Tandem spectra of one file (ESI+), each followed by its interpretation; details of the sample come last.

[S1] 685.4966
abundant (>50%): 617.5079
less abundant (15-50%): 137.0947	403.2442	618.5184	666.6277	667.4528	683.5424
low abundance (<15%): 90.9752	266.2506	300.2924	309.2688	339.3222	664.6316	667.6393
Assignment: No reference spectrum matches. No confident formula. tR 12.4 min.

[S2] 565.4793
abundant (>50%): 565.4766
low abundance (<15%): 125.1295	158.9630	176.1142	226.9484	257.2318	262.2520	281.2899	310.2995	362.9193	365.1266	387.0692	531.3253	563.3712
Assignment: Tentative composition C33H66NaO5+. Another ion of the same compound would help confirm this. tR 12.9 min.

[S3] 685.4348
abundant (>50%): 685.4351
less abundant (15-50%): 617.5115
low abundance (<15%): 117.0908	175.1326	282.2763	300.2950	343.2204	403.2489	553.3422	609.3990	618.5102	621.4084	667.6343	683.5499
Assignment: Tentative composition C42H63NaO4P+. Another ion of the same compound would help confirm this. tR 12.6 min.

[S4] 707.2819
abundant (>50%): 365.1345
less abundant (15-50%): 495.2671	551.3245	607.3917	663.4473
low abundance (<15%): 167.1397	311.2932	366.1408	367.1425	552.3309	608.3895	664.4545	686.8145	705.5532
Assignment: Tentative composition C40H44NaO10+. A better scan would help confirm this. Confidence 0.69. tR 12.8 min.
Peak assignments: m/z 495.2671 C37H35O+ | m/z 365.1345 C20H22NaO5+ | m/z 167.1397 C9H20NaO+

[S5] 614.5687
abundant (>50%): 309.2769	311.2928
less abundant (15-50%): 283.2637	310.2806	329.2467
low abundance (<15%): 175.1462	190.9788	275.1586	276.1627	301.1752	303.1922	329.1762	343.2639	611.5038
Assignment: Tentative composition C37H76NO5+. Confidence 0.81. tR 12.9 min.
Peak assignments: m/z 311.2928 C20H39O2+ | m/z 309.2769 C20H37O2+ | m/z 283.2637 C18H35O2+

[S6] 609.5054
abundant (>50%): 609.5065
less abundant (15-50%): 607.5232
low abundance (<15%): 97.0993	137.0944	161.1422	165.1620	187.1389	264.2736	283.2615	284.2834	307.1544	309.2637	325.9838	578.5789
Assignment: Tentative composition C37H69O6+. A better scan would help confirm this. tR 12.6 min.

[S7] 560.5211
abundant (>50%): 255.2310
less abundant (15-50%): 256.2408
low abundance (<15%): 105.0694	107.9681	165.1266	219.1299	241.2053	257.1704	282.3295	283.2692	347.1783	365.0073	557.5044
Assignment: Tentative composition C33H70NO5+. A better scan would help confirm this. Confidence 0.73. tR 12.8 min.
Peak assignments: m/z 255.2310 C16H31O2+ | m/z 165.1266 C11H17O+ | m/z 105.0694 C8H9+

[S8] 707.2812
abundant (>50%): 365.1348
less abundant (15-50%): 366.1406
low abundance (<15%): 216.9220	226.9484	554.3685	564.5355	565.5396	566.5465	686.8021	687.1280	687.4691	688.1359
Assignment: Tentative composition C40H44NaO10+. Confidence 0.54. tR 13.2 min.
Peak assignments: m/z 365.1348 C20H22NaO5+

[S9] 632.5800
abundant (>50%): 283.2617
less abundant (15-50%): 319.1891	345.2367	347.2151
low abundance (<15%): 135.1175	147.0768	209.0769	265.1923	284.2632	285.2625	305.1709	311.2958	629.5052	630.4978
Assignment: Ion formula C37H78NO6+; adduct and structure open. A better scan would help confirm this. tR 12.6 min.

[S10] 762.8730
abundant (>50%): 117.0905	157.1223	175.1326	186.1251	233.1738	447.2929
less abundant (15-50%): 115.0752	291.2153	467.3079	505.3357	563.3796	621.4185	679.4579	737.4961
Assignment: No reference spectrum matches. No confident formula. Small ions: 157.1223 C9H17O2+, 115.0752 C6H11O2+. tR 13.1 min.

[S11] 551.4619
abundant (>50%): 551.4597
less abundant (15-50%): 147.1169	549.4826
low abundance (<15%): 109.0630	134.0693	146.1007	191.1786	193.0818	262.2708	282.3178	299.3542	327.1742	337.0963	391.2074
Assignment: Tentative composition C32H64NaO5+. Another ion of the same compound would help confirm this. tR 12.4 min.

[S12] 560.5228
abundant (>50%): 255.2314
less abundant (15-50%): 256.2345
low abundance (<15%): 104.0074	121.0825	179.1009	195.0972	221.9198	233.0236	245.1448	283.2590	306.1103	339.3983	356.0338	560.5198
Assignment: Ion C33H70NO5+, likely [M+NH4]+ of C33H66O5; structure open. A better scan would help confirm this. Confidence 0.84. tR 12.8 min.
Peak assignments: m/z 560.5198 C33H70NO5+ precursor | m/z 339.3983 C24H51+ | m/z 255.2314 C16H31O2+

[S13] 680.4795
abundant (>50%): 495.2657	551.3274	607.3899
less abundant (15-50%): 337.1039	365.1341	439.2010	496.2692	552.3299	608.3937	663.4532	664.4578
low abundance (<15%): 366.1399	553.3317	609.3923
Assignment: Likely Tris(2,4-di-tert-butylphenyl)phosphate, CC(C)(C)c1ccc(OP(=O)(Oc2ccc(C(C)(C)C)cc2C(C)(C)C)Oc2ccc(C(C)(C)C)cc2C(C)(C)C)c(C(C)(C)C)c1 (C42H63O4P, [M+NH4]+). A better scan would help confirm this. Confidence 0.71. tR 12.6 min.
Peak assignments: m/z 664.4578 C42H65O4P+• | m/z 663.4532 C42H64O4P+ loss of NH3 | m/z 607.3899 C38H56O4P+ loss of C4H11N | m/z 551.3274 C34H48O4P+ loss of C8H19N | m/z 495.2657 C30H40O4P+ loss of C12H27N | m/z 439.2010 C26H32O4P+
Possible structures for C42H63O4P [M+NH4]+ (probability): Tris(2,4-di-tert-butylphenyl)phosphate, CC(C)(C)c1ccc(OP(=O)(Oc2ccc(C(C)(C)C)cc2C(C)(C)C)Oc2ccc(C(C)(C)C)cc2C(C)(C)C)c(C(C)(C)C)c1 (71%) | not listed (29%)

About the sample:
Sample origin: Homo sapiens
Acquired on: maXis
Study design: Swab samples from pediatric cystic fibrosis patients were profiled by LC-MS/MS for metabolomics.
Clinical group: pediatric cystic fibrosis
Method: maXis LC-MS/MS
Data set: Pediatric CF samples
Keywords: Cystic fibrosis, pediatric
